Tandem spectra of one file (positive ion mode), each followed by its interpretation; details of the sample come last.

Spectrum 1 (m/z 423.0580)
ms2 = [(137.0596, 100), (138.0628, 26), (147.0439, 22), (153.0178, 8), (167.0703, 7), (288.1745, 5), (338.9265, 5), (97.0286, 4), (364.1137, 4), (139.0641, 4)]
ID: Low-mass fragments fit 167.0703 C9H11O3+, 137.0596 C8H9O2+. Candidate ion formulas, none certain: C18H16ClN2O8+ (76% of fragment height). Retention time: 6.3 min.

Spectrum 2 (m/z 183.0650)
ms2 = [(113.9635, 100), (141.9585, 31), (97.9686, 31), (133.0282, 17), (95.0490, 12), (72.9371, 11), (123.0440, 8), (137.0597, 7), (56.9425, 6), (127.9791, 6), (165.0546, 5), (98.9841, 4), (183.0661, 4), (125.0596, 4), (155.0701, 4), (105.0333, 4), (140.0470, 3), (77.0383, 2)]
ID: Assigned ions: 137.0597 C8H9O2+, 133.0282 C8H5O2+, 123.0440 C7H7O2+, 95.0490 C6H7O+. C9H11O4+; most likely C9H10O4 as [M+H]+. No structure assigned. Some main peaks are unassigned, so the spectrum may be mixed. Retention time: 6.3 min.

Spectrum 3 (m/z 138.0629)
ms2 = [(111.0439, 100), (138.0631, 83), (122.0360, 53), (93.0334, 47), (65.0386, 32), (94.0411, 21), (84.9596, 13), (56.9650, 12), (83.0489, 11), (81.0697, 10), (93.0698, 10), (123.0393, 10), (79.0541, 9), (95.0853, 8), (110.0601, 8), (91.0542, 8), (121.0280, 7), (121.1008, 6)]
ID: Unassigned. Retention time: 6.4 min.

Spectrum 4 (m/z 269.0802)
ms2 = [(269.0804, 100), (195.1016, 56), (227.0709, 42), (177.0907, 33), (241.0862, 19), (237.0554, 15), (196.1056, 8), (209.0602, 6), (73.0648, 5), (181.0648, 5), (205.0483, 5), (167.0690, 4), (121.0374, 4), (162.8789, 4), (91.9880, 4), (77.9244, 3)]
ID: Precursor loses CO to 241.0862. Main product ions: 241.0862 C15H13O3+, 227.0709 C14H11O3+, 209.0602 C14H9O2+, 181.0648 C13H9O+. Ion formula C16H13O4+; adduct and structure open. Retention time: 6.4 min.

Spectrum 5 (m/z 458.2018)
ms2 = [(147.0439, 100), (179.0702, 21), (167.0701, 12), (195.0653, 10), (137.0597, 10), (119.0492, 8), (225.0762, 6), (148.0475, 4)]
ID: Fragment formulas: 179.0702 C10H11O3+, 167.0701 C9H11O3+, 147.0439 C9H7O2+. [M+NH4]+ of C21H28O10; a weak lead is COc1cc(C(O)C(CO)Oc2c(OC)cc(C(O)C(O)CO)cc2OC)ccc1O or something close to it. Retention time: 6.5 min.
Candidates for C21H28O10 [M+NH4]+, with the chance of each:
- COc1cc(C(O)C(CO)Oc2c(OC)cc(C(O)C(O)CO)cc2OC)ccc1O: 24%
- other: 76%

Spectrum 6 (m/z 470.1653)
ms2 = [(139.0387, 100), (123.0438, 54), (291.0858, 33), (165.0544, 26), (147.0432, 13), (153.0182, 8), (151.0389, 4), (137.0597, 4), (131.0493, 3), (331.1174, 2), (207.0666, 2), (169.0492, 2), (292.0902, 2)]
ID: Fragments: 291.0858 C15H15O6+, 139.0387 C7H7O3+, 123.0438 C7H7O2+. [M+NH4]+ of C21H24O11; a weak lead is Catechin 7-O-glucopyranoside, OCC1OC(Oc2cc(O)c3c(c2)OC(c2ccc(O)c(O)c2)C(O)C3)C(O)C(O)C1O or something close to it. Class: Flavonoids. Retention time: 6.5 min.
Candidates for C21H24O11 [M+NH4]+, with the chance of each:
- Catechin 7-O-glucopyranoside, OCC1OC(Oc2cc(O)c3c(c2)OC(c2ccc(O)c(O)c2)C(O)C3)C(O)C(O)C1O: 38%
- Catechin 3-O-glucose, OCC1OC(OC2Cc3c(O)cc(O)cc3OC2c2ccc(O)c(O)c2)C(O)C(O)C1O: 11%
- Catechin-5-O-glucoside, OCC1OC(Oc2cc(O)cc3c2CC(O)C(c2ccc(O)c(O)c2)O3)C(O)C(O)C1O: 10%
- Catechin 3'-glucoside, OCC1OC(Oc2cc(C3Oc4cc(O)cc(O)c4CC3O)ccc2O)C(O)C(O)C1O: 4%
- Catechin 4'-O-glucopyranoside, OCC1OC(Oc2ccc(C3Oc4cc(O)cc(O)c4CC3O)cc2O)C(O)C(O)C1O: 4%
- other: 33%

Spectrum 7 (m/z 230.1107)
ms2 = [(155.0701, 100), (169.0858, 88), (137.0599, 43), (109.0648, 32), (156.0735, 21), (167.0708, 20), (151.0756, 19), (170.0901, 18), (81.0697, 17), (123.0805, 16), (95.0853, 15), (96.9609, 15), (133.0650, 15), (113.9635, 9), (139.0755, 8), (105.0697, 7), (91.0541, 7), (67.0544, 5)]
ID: C11H17O5+; most likely C11H16O5 as [M+H]+. No structure assigned. The selected precursor is its M+1 isotope peak. Retention time: 6.7 min.

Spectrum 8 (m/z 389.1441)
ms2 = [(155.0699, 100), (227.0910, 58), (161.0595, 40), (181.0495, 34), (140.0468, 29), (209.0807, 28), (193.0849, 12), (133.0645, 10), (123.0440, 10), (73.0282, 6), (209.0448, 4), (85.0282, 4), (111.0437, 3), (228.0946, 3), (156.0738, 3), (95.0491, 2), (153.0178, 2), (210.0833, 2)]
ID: Precursor loses C6H10O5 to 227.0910, C6H12O6 to 209.0807. Main product ions: 227.0910 C11H15O5+, 161.0595 C10H9O2+, 155.0699 C8H11O3+. [M+H]+ of C17H24O10; a weak lead is COc1cc(C(=O)CCOC2OC(CO)C(O)C(O)C2O)cc(OC)c1O or something close to it. Retention time: 6.8 min.
Candidates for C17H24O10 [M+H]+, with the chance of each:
- COc1cc(C(=O)CCOC2OC(CO)C(O)C(O)C2O)cc(OC)c1O: 21%
- other: 79%

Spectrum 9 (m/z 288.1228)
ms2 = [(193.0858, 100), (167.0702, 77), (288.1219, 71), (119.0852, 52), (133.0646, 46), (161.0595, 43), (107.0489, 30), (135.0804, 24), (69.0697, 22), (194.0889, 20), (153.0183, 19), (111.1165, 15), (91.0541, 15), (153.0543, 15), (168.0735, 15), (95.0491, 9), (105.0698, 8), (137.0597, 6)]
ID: Fragments: 193.0858 C11H13O3+, 167.0702 C9H11O3+, 161.0595 C10H9O2+, 133.0646 C9H9O+, 119.0852 C9H11+, 107.0489 C7H7O+. Tentative composition C16H18NO4+. Retention time: 6.8 min.

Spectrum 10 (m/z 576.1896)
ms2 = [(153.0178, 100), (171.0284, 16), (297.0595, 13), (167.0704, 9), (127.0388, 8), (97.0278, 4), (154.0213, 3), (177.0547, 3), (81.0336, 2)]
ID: Fragments: 297.0595 C13H13O8+, 171.0284 C7H7O5+, 167.0704 C9H11O3+, 153.0178 C7H5O4+. C24H34NO15+; most likely C24H30O15 as [M+NH4]+. No structure assigned. Retention time: 6.8 min.
Candidates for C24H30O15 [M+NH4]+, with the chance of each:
- COc1cc(C(O)C(CO)OC2OC(COC(=O)c3cc(O)c(O)c(O)c3)C(O)C(O)C2O)cc(OC)c1O (in silico): 9%
- COc1cc(C(O)C(O)CO)cc(OC)c1OC1OC(COC(=O)c2cc(O)c(O)c(O)c2)C(O)C(O)C1O (in silico): 3%
- other: 88%

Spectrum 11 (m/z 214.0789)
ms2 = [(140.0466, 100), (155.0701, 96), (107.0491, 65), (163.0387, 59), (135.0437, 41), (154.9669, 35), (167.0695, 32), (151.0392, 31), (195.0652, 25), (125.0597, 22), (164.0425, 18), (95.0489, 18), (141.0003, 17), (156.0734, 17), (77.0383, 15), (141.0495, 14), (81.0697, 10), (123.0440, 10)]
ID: C10H13O5+; most likely C10H12O5 as [M+H]+. No structure assigned. The selected precursor is its M+1 isotope peak. Retention time: 6.9 min.

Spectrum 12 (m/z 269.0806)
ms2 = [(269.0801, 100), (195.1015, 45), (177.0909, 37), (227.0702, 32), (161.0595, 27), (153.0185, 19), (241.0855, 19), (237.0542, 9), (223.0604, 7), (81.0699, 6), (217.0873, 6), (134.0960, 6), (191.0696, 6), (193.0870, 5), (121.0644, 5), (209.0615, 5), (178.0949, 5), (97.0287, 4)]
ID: Precursor loses CO to 241.0855, CH4O to 237.0542, C2H2O to 227.0702. Peaks explained: 241.0855 C15H13O3+, 227.0702 C14H11O3+, 161.0595 C10H9O2+, 153.0185 C7H5O4+. Ion formula C16H13O4+; adduct and structure open. Retention time: 6.9 min.

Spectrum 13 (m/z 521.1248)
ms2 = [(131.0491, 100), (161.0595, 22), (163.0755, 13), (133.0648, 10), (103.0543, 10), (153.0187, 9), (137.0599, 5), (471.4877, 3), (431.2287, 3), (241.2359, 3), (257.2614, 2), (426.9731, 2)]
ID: Low-mass fragments fit 137.0599 C8H9O2+, 103.0543 C8H7+. Retention time: 7.0 min.

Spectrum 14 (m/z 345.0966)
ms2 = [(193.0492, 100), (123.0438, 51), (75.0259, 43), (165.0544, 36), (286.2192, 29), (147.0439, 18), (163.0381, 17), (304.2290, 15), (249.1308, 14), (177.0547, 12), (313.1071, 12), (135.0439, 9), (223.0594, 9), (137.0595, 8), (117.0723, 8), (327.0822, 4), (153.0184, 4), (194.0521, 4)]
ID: Peaks explained: 193.0492 C10H9O4+, 177.0547 C10H9O3+, 165.0544 C9H9O3+, 163.0381 C9H7O3+, 147.0439 C9H7O2+, 123.0438 C7H7O2+. C18H17O7+; most likely C18H16O7 as [M+H]+. No structure assigned. Retention time: 7.0 min.

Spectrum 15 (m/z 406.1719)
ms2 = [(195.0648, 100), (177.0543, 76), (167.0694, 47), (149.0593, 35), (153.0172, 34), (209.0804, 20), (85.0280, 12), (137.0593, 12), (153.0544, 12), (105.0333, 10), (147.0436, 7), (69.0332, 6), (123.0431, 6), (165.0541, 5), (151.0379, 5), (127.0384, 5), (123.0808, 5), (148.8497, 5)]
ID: Low-mass fragments fit 153.0544 C8H9O3+, 127.0384 C6H7O3+, 123.0808 C8H11O+, 85.0280 C4H5O2+, 69.0332 C4H5O+. Retention time: 7.1 min.

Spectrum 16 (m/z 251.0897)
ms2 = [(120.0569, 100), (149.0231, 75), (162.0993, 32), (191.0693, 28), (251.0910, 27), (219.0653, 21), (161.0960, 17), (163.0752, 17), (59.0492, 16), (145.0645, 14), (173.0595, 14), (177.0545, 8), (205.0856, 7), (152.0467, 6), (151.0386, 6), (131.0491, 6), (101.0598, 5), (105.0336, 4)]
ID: Precursor loses C2H4O2 to 191.0693. Tentative composition C11H16NaO5+. This ion alone may not settle the call. Retention time: 7.1 min.

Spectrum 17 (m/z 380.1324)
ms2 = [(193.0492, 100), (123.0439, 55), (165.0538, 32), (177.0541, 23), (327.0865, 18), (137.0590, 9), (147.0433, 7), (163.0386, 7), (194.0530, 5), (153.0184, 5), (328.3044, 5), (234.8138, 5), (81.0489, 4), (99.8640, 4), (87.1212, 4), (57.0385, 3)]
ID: Precursor loses C8H13NO5 to 177.0541. Low-mass fragments fit 123.0439 C7H7O2+. Retention time: 7.1 min.

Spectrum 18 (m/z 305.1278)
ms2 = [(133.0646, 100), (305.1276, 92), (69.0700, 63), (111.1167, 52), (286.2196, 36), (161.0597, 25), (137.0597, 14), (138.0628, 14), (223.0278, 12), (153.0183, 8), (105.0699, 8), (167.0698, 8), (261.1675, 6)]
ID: Main product ions: 161.0597 C10H9O2+, 137.0597 C8H9O2+, 133.0646 C9H9O+, 105.0699 C8H9+, 69.0700 C5H9+. Tentative composition C19H17N2O2+. Retention time: 7.2 min.

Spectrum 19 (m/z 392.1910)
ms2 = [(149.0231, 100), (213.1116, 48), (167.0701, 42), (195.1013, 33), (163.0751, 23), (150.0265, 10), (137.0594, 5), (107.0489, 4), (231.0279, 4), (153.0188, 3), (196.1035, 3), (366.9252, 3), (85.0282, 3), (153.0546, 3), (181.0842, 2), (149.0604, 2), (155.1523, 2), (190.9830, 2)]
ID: Peaks explained: 213.1116 C11H17O4+, 167.0701 C9H11O3+, 149.0231 C8H5O3+. [M+NH4]+ of C17H26O9; a weak lead is Dihydrosyringin, COc1cc(CCCO)cc(OC)c1OC1OC(CO)C(O)C(O)C1O or something close to it. Retention time: 7.2 min.
Candidates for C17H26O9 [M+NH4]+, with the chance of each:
- Dihydrosyringin, COc1cc(CCCO)cc(OC)c1OC1OC(CO)C(O)C(O)C1O: 34%
- other: 66%

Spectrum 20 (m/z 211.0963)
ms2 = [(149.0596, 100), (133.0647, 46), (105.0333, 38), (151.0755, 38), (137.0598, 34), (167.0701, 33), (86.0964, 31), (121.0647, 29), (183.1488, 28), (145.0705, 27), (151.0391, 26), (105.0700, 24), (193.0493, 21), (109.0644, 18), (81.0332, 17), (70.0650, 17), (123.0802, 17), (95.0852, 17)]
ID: Precursor loses C2H4O2 to 151.0755. Low-mass fragments fit 151.0755 C9H11O2+, 137.0598 C8H9O2+, 123.0802 C8H11O+, 121.0647 C8H9O+, 109.0644 C7H9O+, 105.0700 C8H9+, 81.0332 C5H5O+, 70.0650 C4H8N+. Retention time: 7.3 min.

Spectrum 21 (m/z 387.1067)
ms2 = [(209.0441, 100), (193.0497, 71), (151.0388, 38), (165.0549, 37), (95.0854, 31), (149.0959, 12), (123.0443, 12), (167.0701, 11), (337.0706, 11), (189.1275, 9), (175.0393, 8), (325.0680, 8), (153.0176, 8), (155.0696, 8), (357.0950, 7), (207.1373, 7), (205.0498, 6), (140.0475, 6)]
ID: Main product ions: 209.0441 C10H9O5+, 193.0497 C10H9O4+, 151.0388 C8H7O3+. C20H19O8+; most likely C20H18O8 as [M+H]+. No structure assigned. Retention time: 7.3 min.

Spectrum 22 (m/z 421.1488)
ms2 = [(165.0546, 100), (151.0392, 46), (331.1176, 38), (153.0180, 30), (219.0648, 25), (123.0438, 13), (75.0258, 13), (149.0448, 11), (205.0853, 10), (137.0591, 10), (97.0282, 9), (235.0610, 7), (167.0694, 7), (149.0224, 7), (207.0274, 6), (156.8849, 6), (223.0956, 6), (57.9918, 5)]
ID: Assigned ions: 331.1176 C18H19O6+, 165.0546 C9H9O3+, 151.0392 C8H7O3+. Tentative composition C21H25O9+. Retention time: 7.3 min.

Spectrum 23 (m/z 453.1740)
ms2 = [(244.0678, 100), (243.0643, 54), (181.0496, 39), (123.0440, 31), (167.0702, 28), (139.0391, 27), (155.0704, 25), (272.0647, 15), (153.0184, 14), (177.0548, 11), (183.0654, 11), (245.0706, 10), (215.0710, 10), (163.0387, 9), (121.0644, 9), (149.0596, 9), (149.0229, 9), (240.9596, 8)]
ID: Low-mass fragments fit 155.0704 C8H11O3+, 139.0391 C7H7O3+, 123.0440 C7H7O2+, 121.0644 C8H9O+. Candidate ion formulas, none certain: C16H30N4O9P+ (100% of fragment height). Retention time: 7.4 min.

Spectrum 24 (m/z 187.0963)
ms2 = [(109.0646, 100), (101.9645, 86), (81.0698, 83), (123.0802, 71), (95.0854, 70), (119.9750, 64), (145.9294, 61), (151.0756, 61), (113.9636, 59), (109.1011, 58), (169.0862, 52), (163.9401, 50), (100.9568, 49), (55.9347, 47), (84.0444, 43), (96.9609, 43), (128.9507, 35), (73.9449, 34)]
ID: Precursor loses H2O to 169.0862, 2 H2O to 151.0756, CH2O2 + H2O to 123.0802. Main product ions: 123.0802 C8H11O+, 109.0646 C7H9O+, 95.0854 C7H11+, 81.0698 C6H9+. Ion formula C9H15O4+; adduct and structure open. Some main peaks are unassigned, so the spectrum may be mixed. Retention time: 7.4 min.

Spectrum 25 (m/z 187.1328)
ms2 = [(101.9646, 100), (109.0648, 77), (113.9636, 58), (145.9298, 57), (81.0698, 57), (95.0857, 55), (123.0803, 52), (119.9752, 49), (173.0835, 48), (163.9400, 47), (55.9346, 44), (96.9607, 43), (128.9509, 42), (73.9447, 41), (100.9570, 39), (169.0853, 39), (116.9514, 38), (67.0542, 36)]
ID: Fragment formulas: 123.0803 C8H11O+, 109.0648 C7H9O+, 95.0857 C7H11+, 81.0698 C6H9+, 67.0542 C5H7+. Tentative composition C10H19O3+. Some main peaks are unassigned, so the spectrum may be mixed. Retention time: 7.4 min.

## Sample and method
Organisms in the study include: Bacteria, Fungi
MS platform: Q Exactive Plus
Method: reverse phase LC-MS/MS, Q Exactive Plus
Material: wood shavings extract
Project: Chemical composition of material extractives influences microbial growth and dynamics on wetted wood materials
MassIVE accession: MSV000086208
